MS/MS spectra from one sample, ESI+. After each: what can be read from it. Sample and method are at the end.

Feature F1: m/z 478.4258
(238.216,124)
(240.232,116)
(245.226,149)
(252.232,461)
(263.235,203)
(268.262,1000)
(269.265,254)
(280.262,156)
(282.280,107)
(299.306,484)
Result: Ion formula probably C30H56NO3+. tR 6.0 min.
Peak assignments: 238.216 = C15H28NO+; 240.232 = C15H30NO+; 245.226 = C18H29+; 252.232 = C16H30NO+; 263.235 = C18H31O+; 268.262 = C17H34NO+; 280.262 = C18H34NO+
Candidates for C30H52O3 [M+NH4]+, with the chance of each: Protopanaxadiol, CC(C)=CCCC(C)(O)C1CCC2(C)C1C(O)CC1C3(C)CCC(O)C(C)(C)C3CCC12C 0.13; Panaxadiol, CC1(C)CCCC(C)(C2CCC3(C)C2C(O)CC2C4(C)CCC(O)C(C)(C)C4CCC23C)O1 0.07; something else 0.80

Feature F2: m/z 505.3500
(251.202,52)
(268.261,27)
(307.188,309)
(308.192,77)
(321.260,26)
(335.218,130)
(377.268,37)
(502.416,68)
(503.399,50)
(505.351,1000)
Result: Ion formula probably C28H50NaO6+. tR 6.1 min.
Peak assignments: 307.188 = C18H27O4+; 335.218 = C18H32NaO4+; 377.268 = C23H37O4+; 505.351 = C28H50NaO6+ precursor

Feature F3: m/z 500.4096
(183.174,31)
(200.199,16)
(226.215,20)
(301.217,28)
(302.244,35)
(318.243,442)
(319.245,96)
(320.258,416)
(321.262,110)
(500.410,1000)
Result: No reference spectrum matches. Formula candidates: C32H54NO3+ 0.78. Under C32H54NO3+: main product ions: 320.258 C20H34NO2+, 318.243 C20H32NO2+, 226.215 C14H28NO+, 183.174 C12H23O+. tR 6.1 min.

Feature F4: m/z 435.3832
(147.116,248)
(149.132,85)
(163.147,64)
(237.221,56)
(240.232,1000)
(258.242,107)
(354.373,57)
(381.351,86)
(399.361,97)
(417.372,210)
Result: Ion formula C28H51O3+; adduct and structure open. This scan alone may not settle the call. Much of the strong signal is not assigned to this ion. tR 6.1 min.

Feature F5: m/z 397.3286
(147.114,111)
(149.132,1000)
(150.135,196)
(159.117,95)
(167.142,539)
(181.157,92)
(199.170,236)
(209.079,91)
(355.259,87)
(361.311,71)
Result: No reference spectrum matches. No confident formula. Fragments with one fitting formula: 149.132 C11H17+. tR 6.1 min.

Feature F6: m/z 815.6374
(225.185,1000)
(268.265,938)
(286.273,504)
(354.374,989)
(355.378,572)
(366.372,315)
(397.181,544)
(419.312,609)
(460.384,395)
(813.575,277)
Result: Ion formula probably C48H88NaO8+. Another ion of the same compound would help confirm this. tR 6.2 min.

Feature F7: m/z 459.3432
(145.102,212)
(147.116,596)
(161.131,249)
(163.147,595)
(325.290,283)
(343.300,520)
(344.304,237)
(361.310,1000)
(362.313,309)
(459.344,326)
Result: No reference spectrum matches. No confident formula. Fragments with one fitting formula: 163.147 C12H19+, 147.116 C11H15+. tR 6.2 min.

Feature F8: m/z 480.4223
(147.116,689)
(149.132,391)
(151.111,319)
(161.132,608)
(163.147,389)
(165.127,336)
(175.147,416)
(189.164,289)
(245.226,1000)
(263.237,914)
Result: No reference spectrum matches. No confident formula. Fragments with one fitting formula: 165.127 C11H17O+, 163.147 C12H19+, 161.132 C12H17+, 151.111 C10H15O+, 149.132 C11H17+, 147.116 C11H15+. tR 6.3 min.

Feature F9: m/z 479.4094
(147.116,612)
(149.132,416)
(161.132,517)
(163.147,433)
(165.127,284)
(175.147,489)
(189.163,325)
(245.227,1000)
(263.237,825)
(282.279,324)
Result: [M+H]+ of C30H54O4; probably 3-hydroxy lauric acid-C18:2, CCCCCC=CCC=CCCCCCCCC(=O)OC(CCCCCCCCC)CC(=O)O or a near isomer. Likely class: Fatty Acyls. tR 6.3 min.
Peak assignments: 147.116 = C11H15+; 149.132 = C11H17+; 161.132 = C12H17+; 163.147 = C12H19+; 165.127 = C11H17O+; 175.147 = C13H19+; 189.163 = C14H21+; 245.227 = C18H29+; 263.237 = C18H31O+

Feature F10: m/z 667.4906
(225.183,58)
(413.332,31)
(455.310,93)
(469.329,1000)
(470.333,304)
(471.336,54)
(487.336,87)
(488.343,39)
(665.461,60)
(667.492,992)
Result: Ion formula probably C40H68NaO6+. tR 6.3 min.
Peak assignments: 225.183 = C14H25O2+; 455.310 = C27H44NaO4+; 487.336 = C28H48NaO5+; 667.492 = C40H68NaO6+ precursor

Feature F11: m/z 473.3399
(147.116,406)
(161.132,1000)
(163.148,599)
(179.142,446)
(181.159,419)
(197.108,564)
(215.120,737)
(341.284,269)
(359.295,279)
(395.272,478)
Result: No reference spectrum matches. No confident formula. Fragments with one fitting formula: 163.148 C12H19+, 161.132 C12H17+, 147.116 C11H15+. tR 6.3 min.

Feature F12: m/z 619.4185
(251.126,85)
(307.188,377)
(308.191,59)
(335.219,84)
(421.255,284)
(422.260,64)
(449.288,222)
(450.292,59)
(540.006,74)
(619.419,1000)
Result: Ion formula probably C34H60NaO8+. tR 6.4 min.
Peak assignments: 251.126 = C14H19O4+; 307.188 = C16H28NaO4+; 335.219 = C18H32NaO4+; 449.288 = C26H41O6+; 619.419 = C34H60NaO8+ precursor

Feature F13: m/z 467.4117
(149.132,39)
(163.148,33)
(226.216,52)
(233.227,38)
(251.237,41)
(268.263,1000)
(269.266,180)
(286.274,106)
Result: Ion formula probably C29H55O4+. This scan alone may not settle the call. tR 6.5 min.

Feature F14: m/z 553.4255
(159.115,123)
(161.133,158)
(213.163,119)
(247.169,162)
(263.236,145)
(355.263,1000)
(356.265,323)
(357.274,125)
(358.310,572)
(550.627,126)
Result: Ion formula probably C36H57O4+. tR 6.6 min.
Peak assignments: 159.115 = C12H15+; 161.133 = C12H17+; 213.163 = C16H21+; 247.169 = C16H23O2+; 263.236 = C18H31O+; 355.263 = C24H35O2+

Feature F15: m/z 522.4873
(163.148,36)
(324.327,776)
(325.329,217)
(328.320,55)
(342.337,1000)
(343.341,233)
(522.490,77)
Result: Ion formula probably C33H64NO3+. This scan alone may not settle the call. tR 6.7 min.

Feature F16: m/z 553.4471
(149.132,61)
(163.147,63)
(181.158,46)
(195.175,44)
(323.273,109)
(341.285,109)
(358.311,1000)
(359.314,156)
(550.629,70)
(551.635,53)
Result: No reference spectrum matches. No confident formula. Fragments with one fitting formula: 163.147 C12H19+, 149.132 C11H17+. tR 6.8 min.

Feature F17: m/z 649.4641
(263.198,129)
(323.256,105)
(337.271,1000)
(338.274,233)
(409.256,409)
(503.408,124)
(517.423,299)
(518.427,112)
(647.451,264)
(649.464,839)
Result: Ion formula probably C36H66NaO8+. Another ion of the same compound would help confirm this. tR 6.8 min.
Peak assignments: 263.198 = C15H28NaO2+; 337.271 = C19H38NaO3+; 503.408 = C32H55O4+; 649.464 = C36H66NaO8+ precursor

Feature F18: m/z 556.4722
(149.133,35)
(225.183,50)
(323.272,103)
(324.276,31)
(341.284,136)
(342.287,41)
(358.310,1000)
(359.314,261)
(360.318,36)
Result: Ion formula probably C36H62NO3+. tR 6.8 min.
Peak assignments: 225.183 = C14H25O2+; 323.272 = C24H35+; 358.310 = C24H40NO+

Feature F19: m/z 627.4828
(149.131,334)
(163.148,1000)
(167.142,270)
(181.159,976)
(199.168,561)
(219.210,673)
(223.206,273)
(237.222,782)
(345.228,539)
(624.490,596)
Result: Ion formula probably C36H67O8+. tR 6.9 min.
Peak assignments: 149.131 = C11H17+; 163.148 = C12H19+; 167.142 = C11H19O+; 181.159 = C12H21O+; 199.168 = C12H23O2+; 219.210 = C16H27+

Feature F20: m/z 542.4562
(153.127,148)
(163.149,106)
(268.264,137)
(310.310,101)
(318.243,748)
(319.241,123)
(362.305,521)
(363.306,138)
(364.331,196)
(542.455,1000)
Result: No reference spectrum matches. Formula candidates: C35H60NO3+ 0.63. Top candidate: [M+H]+ of C35H59NO3. Under C35H60NO3+: assigned ions: 362.305 C23H40NO2+, 318.243 C20H32NO2+, 310.310 C20H40NO+, 153.127 C10H17O+. tR 6.9 min.

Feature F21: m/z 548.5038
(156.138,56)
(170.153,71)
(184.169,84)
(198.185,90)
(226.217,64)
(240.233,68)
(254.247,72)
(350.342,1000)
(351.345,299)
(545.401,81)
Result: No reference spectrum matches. Formula candidates: C35H66NO3+ 0.51. Top candidate: [M+H]+ of C35H65NO3. Under C35H66NO3+: main product ions: 350.342 C23H44NO+, 254.247 C16H32NO+, 198.185 C12H24NO+, 184.169 C11H22NO+, 170.153 C10H20NO+, 156.138 C9H18NO+. tR 7.0 min.

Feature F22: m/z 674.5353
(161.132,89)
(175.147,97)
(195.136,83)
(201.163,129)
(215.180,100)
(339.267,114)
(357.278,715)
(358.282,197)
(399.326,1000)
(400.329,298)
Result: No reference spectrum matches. No confident formula. Fragments with one fitting formula: 161.132 C12H17+. tR 7.0 min.

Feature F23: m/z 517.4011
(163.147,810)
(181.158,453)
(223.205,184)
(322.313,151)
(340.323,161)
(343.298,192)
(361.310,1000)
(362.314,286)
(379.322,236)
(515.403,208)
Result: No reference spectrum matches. Formula candidates: C31H53N2O4+ 0.10. Fragments with one fitting formula: 163.147 C12H19+. tR 7.1 min.

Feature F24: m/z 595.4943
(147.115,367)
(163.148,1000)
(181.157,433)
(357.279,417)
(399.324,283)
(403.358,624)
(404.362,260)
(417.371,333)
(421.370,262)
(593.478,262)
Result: Ion formula probably C36H67O6+. tR 7.1 min.

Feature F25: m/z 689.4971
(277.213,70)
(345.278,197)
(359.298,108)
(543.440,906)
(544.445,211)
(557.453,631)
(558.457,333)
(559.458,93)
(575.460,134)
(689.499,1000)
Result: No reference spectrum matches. No confident formula. Neutral losses: C5H8O4 to 557.453. tR 7.2 min.

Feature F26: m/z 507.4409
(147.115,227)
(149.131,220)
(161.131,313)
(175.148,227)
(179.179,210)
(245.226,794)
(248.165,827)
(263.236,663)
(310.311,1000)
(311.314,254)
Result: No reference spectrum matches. No confident formula. Fragments with one fitting formula: 161.131 C12H17+. tR 7.3 min.

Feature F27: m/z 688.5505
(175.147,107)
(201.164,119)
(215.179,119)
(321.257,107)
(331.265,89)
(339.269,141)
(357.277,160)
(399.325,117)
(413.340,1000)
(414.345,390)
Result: Ion formula probably C42H74NO6+. tR 7.4 min.
Peak assignments: 175.147 = C13H19+; 201.164 = C15H21+; 215.179 = C16H23+; 321.257 = C24H33+; 357.277 = C24H37O2+; 399.325 = C27H43O2+; 413.340 = C28H45O2+

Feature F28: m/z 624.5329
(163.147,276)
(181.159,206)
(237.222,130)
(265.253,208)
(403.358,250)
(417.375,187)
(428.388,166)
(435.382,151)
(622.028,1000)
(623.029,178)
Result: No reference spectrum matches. No confident formula. Fragments with one fitting formula: 163.147 C12H19+. tR 7.5 min.

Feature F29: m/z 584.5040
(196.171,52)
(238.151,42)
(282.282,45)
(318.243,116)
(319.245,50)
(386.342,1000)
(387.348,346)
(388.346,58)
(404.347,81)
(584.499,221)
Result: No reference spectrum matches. Formula candidates: C38H66NO3+ 0.62. Top candidate: [M+H]+ of C38H65NO3. Under C38H66NO3+: peaks explained: 386.342 C26H44NO+, 318.243 C20H32NO2+. tR 7.6 min.

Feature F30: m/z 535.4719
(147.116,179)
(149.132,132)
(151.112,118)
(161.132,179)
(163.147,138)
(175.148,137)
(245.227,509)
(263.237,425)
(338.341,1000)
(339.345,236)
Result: Ion formula C34H63O4+; adduct and structure open. tR 7.8 min.

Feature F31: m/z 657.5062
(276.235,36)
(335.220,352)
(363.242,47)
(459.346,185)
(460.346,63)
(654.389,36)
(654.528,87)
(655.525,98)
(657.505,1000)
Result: Ion formula probably C39H70NaO6+. tR 7.8 min.
Peak assignments: 335.220 = C20H31O4+; 459.346 = C29H47O4+; 657.505 = C39H70NaO6+ precursor

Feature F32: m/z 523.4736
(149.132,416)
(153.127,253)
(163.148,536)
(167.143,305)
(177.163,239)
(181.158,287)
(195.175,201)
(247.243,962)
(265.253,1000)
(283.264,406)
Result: Ion formula probably C33H63O4+. tR 7.9 min.

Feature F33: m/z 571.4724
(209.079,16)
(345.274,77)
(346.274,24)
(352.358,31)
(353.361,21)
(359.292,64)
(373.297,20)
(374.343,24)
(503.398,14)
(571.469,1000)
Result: Ion formula probably C35H64NaO4+. Another ion of the same compound would help confirm this. tR 8.1 min.

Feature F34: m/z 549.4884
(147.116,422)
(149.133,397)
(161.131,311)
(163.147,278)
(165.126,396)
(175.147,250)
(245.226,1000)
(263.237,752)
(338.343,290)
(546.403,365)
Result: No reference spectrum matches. No confident formula. Fragments with one fitting formula: 163.147 C12H19+, 161.131 C12H17+, 147.116 C11H15+. tR 8.1 min.

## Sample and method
Instrument: maXis
Run type: standard
Material: synthetic acyl ester mixture with fatty acid C12:1
Method: LC-MS/MS, maXis Q-ToF, positive mode
Title: Synthetic mixtures of acyl esters
